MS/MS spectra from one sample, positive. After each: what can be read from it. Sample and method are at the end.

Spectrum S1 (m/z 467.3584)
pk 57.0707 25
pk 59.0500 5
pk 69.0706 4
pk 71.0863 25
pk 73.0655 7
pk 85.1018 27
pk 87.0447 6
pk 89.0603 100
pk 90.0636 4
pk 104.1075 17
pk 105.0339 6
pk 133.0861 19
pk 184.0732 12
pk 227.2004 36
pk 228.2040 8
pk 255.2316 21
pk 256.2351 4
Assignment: Small ions: 104.1075 C5H14NO+, 89.0603 C4H9O2+, 87.0447 C4H7O2+, 85.1018 C6H13+, 73.0655 C4H9O+, 71.0863 C5H11+. Commonly read as 104.1075 (choline), 89.0603 (polyethylene glycol unit), though other structures fit. Eluted at 27.8 min.

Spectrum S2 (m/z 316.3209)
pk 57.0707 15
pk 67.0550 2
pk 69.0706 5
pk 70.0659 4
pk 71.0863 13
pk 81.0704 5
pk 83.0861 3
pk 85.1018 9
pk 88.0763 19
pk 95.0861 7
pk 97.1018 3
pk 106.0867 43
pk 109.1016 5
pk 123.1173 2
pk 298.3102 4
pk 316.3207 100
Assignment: Small ions: 109.1016 C8H13+, 106.0867 C4H12NO2+, 97.1018 C7H13+, 95.0861 C7H11+, 88.0763 C4H10NO+, 85.1018 C6H13+, 83.0861 C6H11+, 81.0704 C6H9+, 71.0863 C5H11+, 70.0659 C4H8N+, 69.0706 C5H9+. Eluted at 27.9 min.

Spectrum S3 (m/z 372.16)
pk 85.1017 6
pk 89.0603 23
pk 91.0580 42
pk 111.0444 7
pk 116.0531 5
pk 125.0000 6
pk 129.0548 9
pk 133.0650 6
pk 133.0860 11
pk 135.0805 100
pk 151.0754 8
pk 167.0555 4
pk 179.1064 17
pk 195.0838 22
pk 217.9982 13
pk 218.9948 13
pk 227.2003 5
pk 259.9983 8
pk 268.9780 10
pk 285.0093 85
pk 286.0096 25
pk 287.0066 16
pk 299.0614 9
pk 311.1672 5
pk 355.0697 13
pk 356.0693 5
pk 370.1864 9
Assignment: Likely metal adduct ion. Estimated probability 0.50. Eluted at 27.9 min.

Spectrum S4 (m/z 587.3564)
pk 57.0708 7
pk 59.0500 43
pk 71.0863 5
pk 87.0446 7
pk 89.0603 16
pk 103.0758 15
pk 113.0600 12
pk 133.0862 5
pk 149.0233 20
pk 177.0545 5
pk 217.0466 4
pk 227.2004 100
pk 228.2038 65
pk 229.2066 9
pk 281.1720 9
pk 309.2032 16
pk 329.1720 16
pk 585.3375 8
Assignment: Small ions: 113.0600 C6H9O2+, 103.0758 C5H11O2+, 89.0603 C4H9O2+, 87.0446 C4H7O2+, 59.0500 C3H7O+. Commonly read as 89.0603 (polyethylene glycol unit), though other structures fit. Eluted at 27.9 min.

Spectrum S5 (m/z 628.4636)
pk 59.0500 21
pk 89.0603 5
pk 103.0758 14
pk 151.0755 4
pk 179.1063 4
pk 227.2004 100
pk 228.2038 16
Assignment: Small ions: 103.0758 C5H11O2+, 89.0603 C4H9O2+, 59.0500 C3H7O+. Eluted at 27.9 min.

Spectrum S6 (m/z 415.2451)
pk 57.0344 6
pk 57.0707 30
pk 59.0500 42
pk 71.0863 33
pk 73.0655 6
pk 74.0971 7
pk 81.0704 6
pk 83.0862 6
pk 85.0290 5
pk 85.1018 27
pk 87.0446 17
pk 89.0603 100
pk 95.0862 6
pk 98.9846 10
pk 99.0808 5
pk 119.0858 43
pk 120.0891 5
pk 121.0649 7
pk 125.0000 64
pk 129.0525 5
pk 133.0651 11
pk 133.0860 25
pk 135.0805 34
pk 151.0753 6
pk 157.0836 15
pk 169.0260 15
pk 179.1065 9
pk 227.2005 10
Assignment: Small ions: 121.0649 C8H9O+, 119.0858 C9H11+, 99.0808 C6H11O+, 95.0862 C7H11+, 89.0603 C4H9O2+, 87.0446 C4H7O2+, 85.1018 C6H13+, 83.0862 C6H11+, 81.0704 C6H9+, 74.0971 C4H12N+, 73.0655 C4H9O+, 71.0863 C5H11+, 59.0500 C3H7O+, 57.0707 C4H9+. Commonly read as 89.0603 (polyethylene glycol unit), though other structures fit. Eluted at 27.9 min.

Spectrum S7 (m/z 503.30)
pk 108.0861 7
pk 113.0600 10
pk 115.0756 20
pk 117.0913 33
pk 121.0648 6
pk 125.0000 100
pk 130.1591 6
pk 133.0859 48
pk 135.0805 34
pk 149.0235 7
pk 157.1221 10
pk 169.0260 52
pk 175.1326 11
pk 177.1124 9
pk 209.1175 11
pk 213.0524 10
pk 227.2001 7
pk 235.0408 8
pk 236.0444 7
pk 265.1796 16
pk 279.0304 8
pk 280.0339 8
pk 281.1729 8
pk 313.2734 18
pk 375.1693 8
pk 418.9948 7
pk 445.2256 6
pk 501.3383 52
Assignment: Small ions: 130.1591 C8H20N+, 117.0913 C6H13O2+, 115.0756 C6H11O2+, 113.0600 C6H9O2+. Eluted at 27.9 min.

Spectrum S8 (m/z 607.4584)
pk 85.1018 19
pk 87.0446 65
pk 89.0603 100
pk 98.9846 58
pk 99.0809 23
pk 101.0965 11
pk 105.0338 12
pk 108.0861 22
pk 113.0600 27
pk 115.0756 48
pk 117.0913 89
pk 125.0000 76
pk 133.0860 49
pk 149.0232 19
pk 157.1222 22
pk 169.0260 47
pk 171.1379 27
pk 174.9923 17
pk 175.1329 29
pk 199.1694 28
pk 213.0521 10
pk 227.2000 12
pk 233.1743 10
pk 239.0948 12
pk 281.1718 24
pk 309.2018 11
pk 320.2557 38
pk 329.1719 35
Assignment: Small ions: 117.0913 C6H13O2+, 115.0756 C6H11O2+, 113.0600 C6H9O2+, 101.0965 C6H13O+, 99.0809 C6H11O+, 89.0603 C4H9O2+, 87.0446 C4H7O2+, 85.1018 C6H13+. Commonly read as 89.0603 (polyethylene glycol unit), though other structures fit. Eluted at 27.8 min.

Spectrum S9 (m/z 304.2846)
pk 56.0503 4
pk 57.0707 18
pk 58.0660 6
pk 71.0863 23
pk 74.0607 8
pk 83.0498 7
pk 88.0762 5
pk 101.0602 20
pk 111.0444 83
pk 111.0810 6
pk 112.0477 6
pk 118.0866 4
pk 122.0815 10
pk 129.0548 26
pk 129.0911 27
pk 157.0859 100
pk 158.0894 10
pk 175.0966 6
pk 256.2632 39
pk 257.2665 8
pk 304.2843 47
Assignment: Small ions: 122.0815 C4H12NO3+, 101.0602 C5H9O2+, 83.0498 C5H7O+, 74.0607 C3H8NO+, 71.0863 C5H11+, 58.0660 C3H8N+, 57.0707 C4H9+. Eluted at 27.9 min.

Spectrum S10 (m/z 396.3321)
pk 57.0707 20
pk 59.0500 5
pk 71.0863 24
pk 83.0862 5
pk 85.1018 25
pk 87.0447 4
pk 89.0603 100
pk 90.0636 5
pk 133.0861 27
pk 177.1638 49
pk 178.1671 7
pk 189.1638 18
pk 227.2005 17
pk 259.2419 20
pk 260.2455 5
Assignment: Small ions: 89.0603 C4H9O2+, 85.1018 C6H13+, 71.0863 C5H11+, 59.0500 C3H7O+. Commonly read as 89.0603 (polyethylene glycol unit), though other structures fit. Eluted at 27.9 min.

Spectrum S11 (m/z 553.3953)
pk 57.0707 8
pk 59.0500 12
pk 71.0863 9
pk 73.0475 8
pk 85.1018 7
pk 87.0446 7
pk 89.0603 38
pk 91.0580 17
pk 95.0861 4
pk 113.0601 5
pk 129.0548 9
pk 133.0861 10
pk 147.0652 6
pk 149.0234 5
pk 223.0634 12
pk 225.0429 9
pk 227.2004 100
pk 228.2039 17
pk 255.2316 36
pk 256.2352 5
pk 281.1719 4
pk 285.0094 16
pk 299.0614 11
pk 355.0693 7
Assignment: Small ions: 129.0548 C6H9O3+, 89.0603 C4H9O2+, 87.0446 C4H7O2+, 85.1018 C6H13+, 71.0863 C5H11+, 59.0500 C3H7O+, 57.0707 C4H9+. Commonly read as 89.0603 (polyethylene glycol unit), though other structures fit. Eluted at 27.8 min.

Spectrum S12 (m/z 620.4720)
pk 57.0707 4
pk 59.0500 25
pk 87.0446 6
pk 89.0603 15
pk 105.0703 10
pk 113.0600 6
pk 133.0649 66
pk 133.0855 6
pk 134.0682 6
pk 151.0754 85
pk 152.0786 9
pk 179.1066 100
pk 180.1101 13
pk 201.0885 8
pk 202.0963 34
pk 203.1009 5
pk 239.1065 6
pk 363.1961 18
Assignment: Small ions: 113.0600 C6H9O2+, 105.0703 C8H9+, 89.0603 C4H9O2+, 87.0446 C4H7O2+, 59.0500 C3H7O+. Commonly read as 89.0603 (polyethylene glycol unit), though other structures fit. Eluted at 27.9 min.

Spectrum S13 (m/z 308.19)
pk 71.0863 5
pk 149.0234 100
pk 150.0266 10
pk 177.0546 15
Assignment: Small ions: 71.0863 C5H11+. Eluted at 27.8 min.

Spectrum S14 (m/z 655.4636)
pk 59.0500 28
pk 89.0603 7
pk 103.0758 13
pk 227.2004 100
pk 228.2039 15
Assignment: Small ions: 103.0758 C5H11O2+, 89.0603 C4H9O2+, 59.0500 C3H7O+. Eluted at 27.9 min.

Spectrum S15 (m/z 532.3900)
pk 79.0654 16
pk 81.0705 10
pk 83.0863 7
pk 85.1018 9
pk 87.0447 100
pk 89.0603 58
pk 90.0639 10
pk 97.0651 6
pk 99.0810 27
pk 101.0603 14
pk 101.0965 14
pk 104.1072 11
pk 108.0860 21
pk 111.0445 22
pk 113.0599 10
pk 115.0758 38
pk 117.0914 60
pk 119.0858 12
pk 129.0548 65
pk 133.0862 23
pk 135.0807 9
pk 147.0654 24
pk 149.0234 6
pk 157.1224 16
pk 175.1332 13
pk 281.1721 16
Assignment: Small ions: 135.0807 C9H11O+, 129.0548 C6H9O3+, 119.0858 C9H11+, 117.0914 C6H13O2+, 115.0758 C6H11O2+, 113.0599 C6H9O2+, 111.0445 C6H7O2+, 104.1072 C5H14NO+, 101.0965 C6H13O+, 101.0603 C5H9O2+, 99.0810 C6H11O+, 97.0651 C6H9O+, 89.0603 C4H9O2+, 87.0447 C4H7O2+, 85.1018 C6H13+, 83.0863 C6H11+, 81.0705 C6H9+. Commonly read as 89.0603 (polyethylene glycol unit), though other structures fit. Eluted at 27.9 min.

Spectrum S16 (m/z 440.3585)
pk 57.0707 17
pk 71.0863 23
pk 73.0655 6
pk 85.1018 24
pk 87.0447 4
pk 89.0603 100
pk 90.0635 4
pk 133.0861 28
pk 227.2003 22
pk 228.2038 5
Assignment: Small ions: 89.0603 C4H9O2+, 85.1018 C6H13+, 73.0655 C4H9O+, 71.0863 C5H11+, 57.0707 C4H9+. Commonly read as 89.0603 (polyethylene glycol unit), though other structures fit. Eluted at 27.9 min.

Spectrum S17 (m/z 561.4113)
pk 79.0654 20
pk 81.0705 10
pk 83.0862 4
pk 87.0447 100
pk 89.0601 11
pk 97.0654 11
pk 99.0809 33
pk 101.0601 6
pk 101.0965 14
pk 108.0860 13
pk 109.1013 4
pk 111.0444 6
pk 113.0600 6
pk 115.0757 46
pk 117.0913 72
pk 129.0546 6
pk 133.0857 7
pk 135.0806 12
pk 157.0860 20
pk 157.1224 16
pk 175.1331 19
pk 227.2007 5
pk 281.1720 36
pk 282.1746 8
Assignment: Small ions: 135.0806 C9H11O+, 117.0913 C6H13O2+, 115.0757 C6H11O2+, 113.0600 C6H9O2+, 111.0444 C6H7O2+, 101.0965 C6H13O+, 101.0601 C5H9O2+, 99.0809 C6H11O+, 97.0654 C6H9O+, 89.0601 C4H9O2+, 87.0447 C4H7O2+, 81.0705 C6H9+. Eluted at 27.9 min.

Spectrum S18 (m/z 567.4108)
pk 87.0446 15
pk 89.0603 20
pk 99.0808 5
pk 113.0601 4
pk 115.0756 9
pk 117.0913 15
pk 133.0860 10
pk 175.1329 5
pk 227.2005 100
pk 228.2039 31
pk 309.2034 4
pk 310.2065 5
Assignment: Small ions: 117.0913 C6H13O2+, 115.0756 C6H11O2+, 89.0603 C4H9O2+, 87.0446 C4H7O2+. Commonly read as 89.0603 (polyethylene glycol unit), though other structures fit. Eluted at 27.9 min.

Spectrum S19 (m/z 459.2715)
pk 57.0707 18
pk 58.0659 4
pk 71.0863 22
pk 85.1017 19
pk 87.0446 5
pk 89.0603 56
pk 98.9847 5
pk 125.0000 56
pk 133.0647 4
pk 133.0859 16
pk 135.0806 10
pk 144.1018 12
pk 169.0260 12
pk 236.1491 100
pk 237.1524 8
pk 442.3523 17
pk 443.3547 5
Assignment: Small ions: 89.0603 C4H9O2+, 85.1017 C6H13+, 71.0863 C5H11+, 57.0707 C4H9+. Commonly read as 89.0603 (polyethylene glycol unit), though other structures fit. Eluted at 27.9 min.

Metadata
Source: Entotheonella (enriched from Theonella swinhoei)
Acquired on: Q Exactive
Preparation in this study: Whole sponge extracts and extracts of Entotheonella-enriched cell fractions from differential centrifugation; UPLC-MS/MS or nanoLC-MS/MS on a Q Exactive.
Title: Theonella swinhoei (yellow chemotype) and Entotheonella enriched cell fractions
